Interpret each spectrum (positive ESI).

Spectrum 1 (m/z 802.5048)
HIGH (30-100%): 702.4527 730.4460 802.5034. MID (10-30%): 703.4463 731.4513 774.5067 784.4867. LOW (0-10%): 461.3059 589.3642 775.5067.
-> Unassigned. It comes off at 4.7 min.

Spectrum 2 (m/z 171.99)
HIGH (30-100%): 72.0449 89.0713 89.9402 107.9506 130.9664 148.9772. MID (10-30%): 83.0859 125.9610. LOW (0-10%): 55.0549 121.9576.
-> Reads as inorganic or metal-containing ion. Confidence 0.80. It comes off at 4.7 min.

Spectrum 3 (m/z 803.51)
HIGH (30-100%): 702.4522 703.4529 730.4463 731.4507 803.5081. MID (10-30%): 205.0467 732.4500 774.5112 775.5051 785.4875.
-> Tentatively Comptonellin E, C=CC(C)CC1NC(=O)C(CC(C)C(C)O)N(C)C(=O)C(C)N(C)C(=O)C(C(C)CC)NC(=O)C(C(O)C(C)C)NC(=O)C(C)N(C)C(=O)C(C)N(C)C1=O or a related isomer (C39H69N7O9, [M+Na]+). What was isolated is the M+1 isotope of that ion. Confidence 0.66. It comes off at 4.7 min.

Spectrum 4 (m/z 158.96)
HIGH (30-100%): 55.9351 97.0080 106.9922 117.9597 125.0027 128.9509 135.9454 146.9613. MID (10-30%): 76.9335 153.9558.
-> Reads as inorganic or metal-containing ion. Confidence 0.80. It comes off at 4.7 min.

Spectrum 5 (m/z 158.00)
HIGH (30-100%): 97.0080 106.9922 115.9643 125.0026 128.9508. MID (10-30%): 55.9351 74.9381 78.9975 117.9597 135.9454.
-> Reads as inorganic or metal-containing ion. Confidence 0.80. It comes off at 4.7 min.

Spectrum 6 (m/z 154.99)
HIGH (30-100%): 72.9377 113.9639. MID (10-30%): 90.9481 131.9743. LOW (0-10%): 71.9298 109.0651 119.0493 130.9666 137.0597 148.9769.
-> Reads as inorganic or metal-containing ion. Confidence 0.80. It comes off at 4.7 min.

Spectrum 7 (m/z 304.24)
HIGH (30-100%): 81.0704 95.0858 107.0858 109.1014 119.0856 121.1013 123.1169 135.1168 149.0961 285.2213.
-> By mass alone: 149.0961 C10H13O+, 135.1168 C10H15+, 123.1169 C9H15+, 121.1013 C9H13+, 119.0856 C9H11+, 109.1014 C8H13+, 107.0858 C8H11+, 95.0858 C7H11+, 81.0704 C6H9+. It comes off at 4.7 min.

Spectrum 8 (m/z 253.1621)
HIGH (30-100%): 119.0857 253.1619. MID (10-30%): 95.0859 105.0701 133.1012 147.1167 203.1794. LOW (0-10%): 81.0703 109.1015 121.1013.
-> By mass alone: 147.1167 C11H15+, 133.1012 C10H13+, 121.1013 C9H13+, 119.0857 C9H11+, 109.1015 C8H13+, 105.0701 C8H9+, 95.0859 C7H11+, 81.0703 C6H9+. It comes off at 4.7 min.

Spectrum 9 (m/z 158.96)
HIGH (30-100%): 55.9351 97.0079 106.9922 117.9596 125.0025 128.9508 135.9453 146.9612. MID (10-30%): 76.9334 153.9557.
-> Likely calcium adduct ion: CaC4H2NO2Na+. Confidence 0.69. It comes off at 4.8 min.

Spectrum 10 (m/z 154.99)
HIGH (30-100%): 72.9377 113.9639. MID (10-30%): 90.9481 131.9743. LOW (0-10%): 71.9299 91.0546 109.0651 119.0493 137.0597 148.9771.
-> Reads as inorganic or metal-containing ion. Confidence 0.80. It comes off at 4.8 min.

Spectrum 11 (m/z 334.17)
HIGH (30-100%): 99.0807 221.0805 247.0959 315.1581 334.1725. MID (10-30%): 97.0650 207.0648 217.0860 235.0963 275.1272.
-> Likely calcium adduct ion: CaC14H31N2O2Cl+. Confidence 0.63. It comes off at 4.8 min.

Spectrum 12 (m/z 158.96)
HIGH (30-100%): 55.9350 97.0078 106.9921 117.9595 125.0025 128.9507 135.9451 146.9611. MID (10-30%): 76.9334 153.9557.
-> Likely calcium adduct ion: CaC4H2NO2Na+. Confidence 0.69. It comes off at 4.8 min.

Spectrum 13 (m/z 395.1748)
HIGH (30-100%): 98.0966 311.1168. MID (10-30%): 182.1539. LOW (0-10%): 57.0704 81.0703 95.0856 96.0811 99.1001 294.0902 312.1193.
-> By mass alone: 98.0966 C6H12N+. It comes off at 4.8 min.

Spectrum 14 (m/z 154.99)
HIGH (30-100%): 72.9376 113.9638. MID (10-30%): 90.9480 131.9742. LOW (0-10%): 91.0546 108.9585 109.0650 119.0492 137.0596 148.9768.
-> Reads as inorganic or metal-containing ion. Confidence 0.80. It comes off at 4.8 min.

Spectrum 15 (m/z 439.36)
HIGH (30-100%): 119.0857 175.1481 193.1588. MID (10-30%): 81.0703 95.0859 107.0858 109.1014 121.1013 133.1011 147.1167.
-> By mass alone: 147.1167 C11H15+, 133.1011 C10H13+, 121.1013 C9H13+, 119.0857 C9H11+, 109.1014 C8H13+, 107.0858 C8H11+, 95.0859 C7H11+, 81.0703 C6H9+. It comes off at 4.8 min.

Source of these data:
Sample origin: Euphorbiaceae
Acquired on: Q-Exactive Plus
Preparation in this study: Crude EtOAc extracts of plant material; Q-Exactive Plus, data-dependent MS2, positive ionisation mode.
Method: Q-Exactive Plus, ddMS2, positive mode
Material: plant crude extract
Extract: ethyl acetate
Setting: New Caledonia
Project: New Caledonian Euphorbiaceae part1
MassIVE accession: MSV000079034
